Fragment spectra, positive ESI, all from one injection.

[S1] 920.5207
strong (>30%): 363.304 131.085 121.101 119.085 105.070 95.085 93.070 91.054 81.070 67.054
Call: Best ion formula, uncertain: C45H78NO18+. Estimated probability 0.56. Retention time: 7.3 min.
Annotated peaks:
  m/z 363.304 C27H39+
  m/z 131.085 C10H11+
  m/z 121.101 C9H13+
  m/z 119.085 C9H11+
  m/z 105.070 C8H9+
  m/z 95.085 C7H11+
  m/z 93.070 C7H9+
  m/z 91.054 C7H7+
  m/z 81.070 C6H9+
  m/z 67.054 C5H7+

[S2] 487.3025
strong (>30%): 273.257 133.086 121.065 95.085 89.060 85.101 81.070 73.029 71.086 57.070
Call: Best ion formula, uncertain: C27H44NaO6+. This spectrum alone may not be enough to confirm it. Estimated probability 0.51. Retention time: 7.3 min.
Annotated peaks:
  m/z 273.257 C20H33+
  m/z 121.065 C8H9O+
  m/z 95.085 C7H11+
  m/z 85.101 C6H13+
  m/z 81.070 C6H9+
  m/z 73.029 C3H5O2+
  m/z 71.086 C5H11+
  m/z 57.070 C4H9+
Candidates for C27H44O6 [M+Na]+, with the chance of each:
  Ecdysone, CC(C(O)CCC(C)(C)O)C1CCC2(O)C3=CC(=O)C4CC(O)C(O)CC4(C)C3CCC12C 0.07
  CC(C)(O)CCC(O)C(C)(O)C1CCC2C3=CC(=O)C4CC(O)C(O)CC4(C)C3CCC21C 0.05
  none of these 0.88

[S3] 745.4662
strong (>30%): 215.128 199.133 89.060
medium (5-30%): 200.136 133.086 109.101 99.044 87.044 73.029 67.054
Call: Ion C37H70NaO13+, likely [M+Na]+ of C37H70O13; structure open. This ion alone may not settle the call. Estimated probability 0.83. Retention time: 7.4 min.
Annotated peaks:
  m/z 215.128 C11H19O4+
  m/z 199.133 C11H19O3+
  m/z 109.101 C8H13+
  m/z 99.044 C5H7O2+
  m/z 89.060 C4H9O2+
  m/z 87.044 C4H7O2+
  m/z 73.029 C3H5O2+
  m/z 67.054 C5H7+

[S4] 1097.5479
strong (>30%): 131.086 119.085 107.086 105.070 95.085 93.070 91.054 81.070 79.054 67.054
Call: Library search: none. No confident formula. By mass alone: 131.086 C10H11+, 119.085 C9H11+, 107.086 C8H11+, 105.070 C8H9+, 95.085 C7H11+, 93.070 C7H9+, 91.054 C7H7+, 81.070 C6H9+, 79.054 C6H7+, 67.054 C5H7+. Often a marker: 91.054 (benzyl or tropylium); isomers are possible. Retention time: 7.4 min.

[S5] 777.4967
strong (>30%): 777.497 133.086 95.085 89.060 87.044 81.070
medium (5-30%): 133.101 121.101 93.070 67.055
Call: Ion C38H74NaO14+, likely [M+Na]+ of C38H74O14; structure open. This ion alone may not settle the call. Estimated probability 0.76. Retention time: 7.4 min.
Annotated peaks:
  m/z 777.497 precursor
  m/z 121.101 C9H13+
  m/z 95.085 C7H11+
  m/z 93.070 C7H9+
  m/z 89.060 C4H9O2+
  m/z 87.044 C4H7O2+
  m/z 81.070 C6H9+
  m/z 67.055 C5H7+

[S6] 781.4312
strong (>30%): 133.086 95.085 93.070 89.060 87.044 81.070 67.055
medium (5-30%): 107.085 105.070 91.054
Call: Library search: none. No confident formula. By mass alone: 107.085 C8H11+, 105.070 C8H9+, 95.085 C7H11+, 93.070 C7H9+, 91.054 C7H7+, 89.060 C4H9O2+, 87.044 C4H7O2+, 81.070 C6H9+, 67.055 C5H7+. Often a marker: 91.054 (benzyl or tropylium), 89.060 (polyethylene glycol unit); isomers are possible. Retention time: 7.4 min.

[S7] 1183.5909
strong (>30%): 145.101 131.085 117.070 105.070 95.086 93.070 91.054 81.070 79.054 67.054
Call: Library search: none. No confident formula. By mass alone: 145.101 C11H13+, 131.085 C10H11+, 117.070 C9H9+, 105.070 C8H9+, 95.086 C7H11+, 93.070 C7H9+, 91.054 C7H7+, 81.070 C6H9+, 79.054 C6H7+, 67.054 C5H7+. Often a marker: 91.054 (benzyl or tropylium); isomers are possible. Retention time: 7.4 min.

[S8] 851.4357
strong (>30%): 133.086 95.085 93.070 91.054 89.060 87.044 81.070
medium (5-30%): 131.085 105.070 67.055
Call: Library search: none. No confident formula. By mass alone: 131.085 C10H11+, 105.070 C8H9+, 95.085 C7H11+, 93.070 C7H9+, 91.054 C7H7+, 89.060 C4H9O2+, 87.044 C4H7O2+, 81.070 C6H9+, 67.055 C5H7+. Often a marker: 91.054 (benzyl or tropylium), 89.060 (polyethylene glycol unit); isomers are possible. Retention time: 7.4 min.

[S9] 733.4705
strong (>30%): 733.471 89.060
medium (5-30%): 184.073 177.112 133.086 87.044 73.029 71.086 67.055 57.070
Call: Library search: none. Formula candidates: C38H69O13+ (100% of fragment height). By mass alone: 89.060 C4H9O2+, 87.044 C4H7O2+, 73.029 C3H5O2+, 71.086 C5H11+, 67.055 C5H7+, 57.070 C4H9+. Often a marker: 89.060 (polyethylene glycol unit); isomers are possible. Retention time: 7.4 min.

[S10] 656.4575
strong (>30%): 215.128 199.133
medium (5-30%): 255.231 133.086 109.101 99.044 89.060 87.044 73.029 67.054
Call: Ion C32H66NO12+, likely [M+NH4]+ of C32H62O12; structure open. Estimated probability 0.72. Retention time: 7.4 min.
Annotated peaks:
  m/z 255.231 C16H31O2+
  m/z 215.128 C11H19O4+
  m/z 199.133 C11H19O3+
  m/z 109.101 C8H13+
  m/z 99.044 C5H7O2+
  m/z 89.060 C4H9O2+
  m/z 87.044 C4H7O2+
  m/z 73.029 C3H5O2+
  m/z 67.054 C5H7+

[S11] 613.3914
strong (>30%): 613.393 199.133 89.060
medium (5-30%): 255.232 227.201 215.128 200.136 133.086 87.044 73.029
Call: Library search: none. Formula candidates: C33H57O10+ (95% of fragment height). By mass alone: 89.060 C4H9O2+, 87.044 C4H7O2+, 73.029 C3H5O2+. Often a marker: 89.060 (polyethylene glycol unit); isomers are possible. Retention time: 7.4 min.

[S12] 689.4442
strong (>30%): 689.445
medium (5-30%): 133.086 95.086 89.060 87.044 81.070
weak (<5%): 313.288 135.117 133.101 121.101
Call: Best ion formula, uncertain: C34H66NaO12+. A better scan would help confirm this. Estimated probability 0.78. Retention time: 7.5 min.
Annotated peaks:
  m/z 689.445 precursor
  m/z 313.288 C23H37+
  m/z 135.117 C10H15+
  m/z 121.101 C9H13+
  m/z 95.086 C7H11+
  m/z 89.060 C4H9O2+
  m/z 87.044 C4H7O2+
  m/z 81.070 C6H9+

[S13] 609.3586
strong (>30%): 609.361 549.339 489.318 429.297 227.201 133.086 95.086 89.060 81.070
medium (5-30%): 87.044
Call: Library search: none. Formula candidates: C28H53N2O12+ (100% of fragment height). Neutral losses: C2H4O2 to 549.339, C6H12O6 to 429.297. By mass alone: 95.086 C7H11+, 89.060 C4H9O2+, 87.044 C4H7O2+, 81.070 C6H9+. Often a marker: 89.060 (polyethylene glycol unit); isomers are possible. Retention time: 7.5 min.

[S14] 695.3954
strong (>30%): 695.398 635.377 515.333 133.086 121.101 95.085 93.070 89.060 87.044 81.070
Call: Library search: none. Formula candidates: C32H59N2O14+ (95% of fragment height). Neutral losses: C2H4O2 to 635.377, C6H12O6 to 515.333. By mass alone: 121.101 C9H13+, 95.085 C7H11+, 93.070 C7H9+, 89.060 C4H9O2+, 87.044 C4H7O2+, 81.070 C6H9+. Often a marker: 89.060 (polyethylene glycol unit); isomers are possible. Retention time: 7.5 min.

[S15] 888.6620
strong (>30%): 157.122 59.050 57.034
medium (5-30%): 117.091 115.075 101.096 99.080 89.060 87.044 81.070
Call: Best ion formula, uncertain: C45H94NO15+. Estimated probability 0.55. Retention time: 7.5 min.
Annotated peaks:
  m/z 157.122 C9H17O2+
  m/z 117.091 C6H13O2+
  m/z 115.075 C6H11O2+
  m/z 101.096 C6H13O+
  m/z 99.080 C6H11O+
  m/z 89.060 C4H9O2+
  m/z 87.044 C4H7O2+
  m/z 81.070 C6H9+
  m/z 59.050 C3H7O+
  m/z 57.034 C3H5O+
Candidates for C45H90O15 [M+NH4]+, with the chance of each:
  C=CCOC(C)COC(C)COC(C)COC(C)COC(C)COC(C)COC(C)COC(C)COC(C)COC(C)COC(C)COC(C)COC(C)COC(C)CO (in silico) 0.10
  none of these 0.90

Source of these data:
Source: Homo sapiens
MS platform: Q Exactive
Study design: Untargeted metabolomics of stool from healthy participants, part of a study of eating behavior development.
This injection: material: stool; method: C18 RP-UHPLC, Q Exactive, positive mode; clinical group: healthy; extract: ethanol-water (9:1)
Project: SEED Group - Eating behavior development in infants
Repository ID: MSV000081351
